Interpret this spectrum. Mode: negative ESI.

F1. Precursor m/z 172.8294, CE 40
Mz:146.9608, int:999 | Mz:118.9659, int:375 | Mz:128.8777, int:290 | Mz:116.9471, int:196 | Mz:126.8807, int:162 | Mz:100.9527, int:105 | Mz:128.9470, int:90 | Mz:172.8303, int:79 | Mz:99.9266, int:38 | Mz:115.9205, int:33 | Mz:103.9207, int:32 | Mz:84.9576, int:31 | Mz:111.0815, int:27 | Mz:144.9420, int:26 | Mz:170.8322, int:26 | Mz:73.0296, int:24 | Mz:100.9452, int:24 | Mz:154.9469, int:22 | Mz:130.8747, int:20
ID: Likely inorganic or metal-containing ion. Confidence 0.65. The spectrum may be mixed. It comes off at 2.9 min.

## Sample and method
Species: Caenorhabditis elegans
Sample metadata: fraction: 4-4.5 min; treatment: heat shock; method: negative mode; fractionation: fraction 4-4.5 min
Study: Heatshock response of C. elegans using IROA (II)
